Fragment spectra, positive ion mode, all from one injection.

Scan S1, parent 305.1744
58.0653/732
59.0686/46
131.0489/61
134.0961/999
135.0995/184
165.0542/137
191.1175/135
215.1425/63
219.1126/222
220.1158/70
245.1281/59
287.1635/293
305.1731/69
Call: Best ion formula, uncertain: C18H25O4+. This scan alone may not settle the call. Much of the strong signal is not assigned to this ion. Retention 4.6 min.

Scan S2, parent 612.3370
58.0653/839 (C3H8N+)
86.0963/83 (C5H12N+)
115.0864/66 (C5H11N2O+)
132.0803/67 (C9H10N+)
171.1488/257 (C9H19N2O+)
189.1020/114 (C11H13N2O+)
198.1117/56 (C10H16NO3+)
199.1437/370 (C10H19N2O2+)
210.1592/70 (C11H20N3O+)
217.0966/183 (C12H13N2O2+)
238.1546/242 (C12H20N3O2+)
256.1804/199 (C16H22N3+)
284.1752/43 (C17H22N3O+)
301.1533/42 (C17H21N2O3+)
302.1493/346 (C16H20N3O3+)
312.1699/831 (C18H22N3O2+)
313.1732/89
330.1806/180 (C18H24N3O3+)
358.2113/145 (C20H28N3O3+)
415.2330/999 (C22H31N4O4+ (C8H16NNaO3 lost))
416.2371/131
434.2057/139 (C25H31NaO5+•)
434.7095/49
612.3334/50 (precursor)
Call: Best ion formula, uncertain: C30H47N5NaO7+. This ion alone may not settle the call. Retention 4.6 min.

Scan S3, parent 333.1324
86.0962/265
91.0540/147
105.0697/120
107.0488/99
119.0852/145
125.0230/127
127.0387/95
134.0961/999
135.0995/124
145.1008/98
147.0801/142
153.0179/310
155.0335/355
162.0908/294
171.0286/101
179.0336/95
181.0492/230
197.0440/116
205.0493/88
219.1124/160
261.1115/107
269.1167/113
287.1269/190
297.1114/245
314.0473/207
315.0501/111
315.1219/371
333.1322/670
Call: Mass differences fit H2O to 315.1219, 2 H2O to 297.1114, CH2O2 to 287.1269, CH2O2 + H2O to 269.1167. Low-mass fragments fit 171.0286 C7H7O5+, 155.0335 C7H7O4+, 145.1008 C11H13+, 134.0961 C9H12N+, 127.0387 C6H7O3+, 125.0230 C6H5O3+, 119.0852 C9H11+, 107.0488 C7H7O+, 105.0697 C8H9+, 91.0540 C7H7+, 86.0962 C5H12N+. Commonly read as 86.0962 (leucine or isoleucine immonium), though other structures fit. Retention 4.6 min.

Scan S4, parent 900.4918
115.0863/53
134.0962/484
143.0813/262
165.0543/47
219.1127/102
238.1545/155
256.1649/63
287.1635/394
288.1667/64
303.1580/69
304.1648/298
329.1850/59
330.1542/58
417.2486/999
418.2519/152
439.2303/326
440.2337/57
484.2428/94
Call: Low-mass fragments fit 143.0813 C6H11N2O2+, 134.0962 C9H12N+, 115.0863 C5H11N2O+. Retention 4.6 min.

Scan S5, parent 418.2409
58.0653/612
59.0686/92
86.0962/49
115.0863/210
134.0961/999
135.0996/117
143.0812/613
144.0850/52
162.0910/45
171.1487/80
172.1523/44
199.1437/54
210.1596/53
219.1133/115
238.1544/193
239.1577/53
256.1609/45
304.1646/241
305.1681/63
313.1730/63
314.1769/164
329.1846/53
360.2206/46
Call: Low-mass fragments fit 171.1487 C9H19N2O+, 143.0812 C6H11N2O2+, 134.0961 C9H12N+, 115.0863 C5H11N2O+, 58.0653 C3H8N+. Retention 4.6 min.

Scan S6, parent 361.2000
58.0653/277
95.0489/411 (C6H7O+)
95.0853/321 (C7H11+)
119.0853/188 (C9H11+)
121.1010/199 (C9H13+)
123.0438/845 (C7H7O2+)
133.1009/150 (C10H13+)
134.0962/758
141.0544/273 (C7H9O3+)
145.1009/253 (C11H13+)
147.1165/286 (C11H15+)
173.1322/143 (C13H17+ (C8H12O5 lost))
175.1478/263 (C13H19+ (C8H10O5 lost))
185.1321/174 (C14H17+ (C7H12O5 lost))
201.0907/178 (C13H13O2+ (C8H16O3 lost))
201.1270/173 (C14H17O+ (C7H12O4 lost))
203.1426/474 (C14H19O+ (C7H10O4 lost))
215.1424/158 (C15H19O+ (C6H10O4 lost))
221.1166/177 (C13H17O3+ (C8H12O2 lost))
221.1525/225 (C14H21O2+ (C7H8O3 lost))
279.1734/277 (C20H23O+ (CH6O4 lost))
297.1840/456 (C20H25O2+ (CH2O2 + H2O lost))
307.1685/244 (C21H23O2+ (3 H2O lost))
315.1946/440 (C20H27O3+ (CH2O2 lost))
325.1790/657 (C21H25O3+ (2 H2O lost))
343.1894/999 (C21H27O4+ (H2O lost))
344.1926/159
361.1996/433 (precursor)
Call: C21H29O5+; most likely C21H28O5 as [M+H]+. No structure assigned. Class: Prenol lipids. Retention 4.6 min.

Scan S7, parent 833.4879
58.0653/302 (C3H8N+)
115.0863/89 (C5H11N2O+)
134.0961/999 (C9H12N+)
135.0995/71
143.0812/386 (C6H11N2O2+)
171.1487/95 (C9H19N2O+)
199.1436/100 (C10H19N2O2+)
219.1123/210 (C12H15N2O2+)
238.1544/157 (C12H20N3O2+)
256.1645/50 (C12H22N3O3+)
304.1648/324 (C16H22N3O3+)
329.1847/60 (C19H25N2O3+)
360.2270/72 (C20H30N3O3+)
417.2469/679 (C21H37O8+)
418.2505/125
419.1744/96 (C28H23N2O2+)
Call: Best ion formula, uncertain: C44H65N8O8+. Retention 4.6 min.

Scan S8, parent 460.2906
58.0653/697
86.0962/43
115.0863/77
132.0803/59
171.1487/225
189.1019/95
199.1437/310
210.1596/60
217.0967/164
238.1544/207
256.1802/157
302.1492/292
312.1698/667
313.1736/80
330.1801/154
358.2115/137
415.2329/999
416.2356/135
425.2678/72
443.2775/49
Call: Mass differences fit C2H7N to 415.2329. Low-mass fragments fit 171.1487 C9H19N2O+, 132.0803 C9H10N+, 115.0863 C5H11N2O+, 58.0653 C3H8N+. Formula candidates: C24H38N5O4+ (score 0.30, explains 90%). Retention 4.6 min.

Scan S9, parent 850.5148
115.0863/59 (C5H11N2O+)
134.0961/510 (C9H12N+)
143.0812/283 (C6H11N2O2+)
219.1123/105 (C12H15N2O2+)
238.1544/163 (C12H20N3O2+)
256.1649/58 (C12H22N3O3+)
304.1647/308 (C16H22N3O3+)
329.1850/59 (C19H25N2O3+)
378.0496/231
417.2484/999
418.2514/146
434.1121/341 (C26H16N3O4+)
435.1152/59
Call: C44H68N9O8+; most likely C22H32N4O4 as [2M+NH4]+. No structure assigned. This ion alone may not settle the call. Retention 4.6 min.

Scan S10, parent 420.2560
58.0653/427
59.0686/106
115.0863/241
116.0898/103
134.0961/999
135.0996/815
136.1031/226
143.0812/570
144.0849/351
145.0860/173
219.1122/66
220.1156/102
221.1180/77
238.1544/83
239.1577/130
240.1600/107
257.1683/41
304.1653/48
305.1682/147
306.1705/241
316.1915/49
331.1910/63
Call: Low-mass fragments fit 143.0812 C6H11N2O2+, 134.0961 C9H12N+, 115.0863 C5H11N2O+, 58.0653 C3H8N+. Retention 4.6 min.

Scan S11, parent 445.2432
58.0653/53 (C3H8N+)
70.0651/280 (C4H8N+)
72.0807/156 (C4H10N+)
112.0867/174 (C5H10N3+)
114.1024/139 (C5H12N3+)
124.0504/56 (C5H6N3O+)
124.0755/55 (C7H10NO+)
134.0962/80 (C9H12N+)
141.1022/53 (C7H13N2O+)
166.0972/415 (C8H12N3O+)
208.1080/62 (C10H14N3O2+)
288.1588/298 (C17H22NO3+ (C6H11N3O2 lost))
313.1542/41 (C18H21N2O3+ (C5H12N2O2 lost))
342.2057/60 (C21H28NO3+ (C2H5N3O2 lost))
384.2273/410 (C22H30N3O3+ (CH3NO2 lost))
385.2308/58
390.0704/47
401.2538/999 (C22H33N4O3+ (CO2 lost))
402.2567/137
409.2724/120
427.2829/53
445.2455/198 (precursor)
Call: Best ion formula, uncertain: C23H33N4O5+. Retention 4.6 min.

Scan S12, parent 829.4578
58.0653/831 (C3H8N+)
86.0963/59 (C5H12N+)
115.0864/42 (C5H11N2O+)
132.0806/63 (C9H10N+)
171.1488/323 (C9H19N2O+)
189.1019/112 (C11H13N2O+)
199.1437/380 (C10H19N2O2+)
217.0967/189 (C12H13N2O2+)
238.1546/133 (C12H20N3O2+)
256.1805/136 (C16H22N3+)
302.1492/274 (C16H20N3O3+)
312.1699/606 (C18H22N3O2+)
313.1737/59
330.1803/208 (C18H24N3O3+)
358.2116/183 (C20H28N3O3+)
415.2330/999
416.2364/140
Call: Best ion formula, uncertain: C44H61N8O8+. Retention 4.6 min.

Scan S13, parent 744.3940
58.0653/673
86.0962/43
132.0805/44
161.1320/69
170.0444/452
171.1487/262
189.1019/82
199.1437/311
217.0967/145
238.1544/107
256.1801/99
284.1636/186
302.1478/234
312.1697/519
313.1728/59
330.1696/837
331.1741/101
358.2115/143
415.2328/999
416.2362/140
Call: Low-mass fragments fit 171.1487 C9H19N2O+, 170.0444 C7H8NO4+, 161.1320 C12H17+, 58.0653 C3H8N+. Retention 4.6 min.

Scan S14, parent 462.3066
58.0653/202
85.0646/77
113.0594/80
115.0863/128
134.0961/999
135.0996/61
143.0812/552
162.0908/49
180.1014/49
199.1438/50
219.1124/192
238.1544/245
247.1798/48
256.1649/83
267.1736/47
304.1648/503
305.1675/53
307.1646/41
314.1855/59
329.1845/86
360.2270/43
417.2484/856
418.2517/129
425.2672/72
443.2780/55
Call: Mass differences fit C2H7N to 417.2484. Low-mass fragments fit 143.0812 C6H11N2O2+, 134.0961 C9H12N+, 115.0863 C5H11N2O+, 113.0594 C6H9O2+, 85.0646 C5H9O+, 58.0653 C3H8N+. Formula candidates: C24H40N5O4+ (score 0.14, explains 87%). Retention 4.6 min.

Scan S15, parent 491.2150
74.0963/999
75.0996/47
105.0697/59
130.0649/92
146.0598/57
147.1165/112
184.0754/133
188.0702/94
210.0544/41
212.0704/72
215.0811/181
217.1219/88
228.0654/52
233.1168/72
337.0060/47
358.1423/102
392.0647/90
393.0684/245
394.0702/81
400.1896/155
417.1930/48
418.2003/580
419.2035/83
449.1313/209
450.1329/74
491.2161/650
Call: Likely metal adduct ion. Retention 4.6 min.

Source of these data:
Organism: Alternaria
Acquired on: Q Exactive
Preparation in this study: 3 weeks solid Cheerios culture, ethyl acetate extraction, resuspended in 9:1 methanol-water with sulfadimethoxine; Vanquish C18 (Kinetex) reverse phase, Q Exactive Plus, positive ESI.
This injection: extract: ethyl acetate; time: 3 weeks; method: C18 reverse phase, positive ESI, Q Exactive; material: fungal culture extract
Dataset: Chemical and Genetic Fungal Diversity
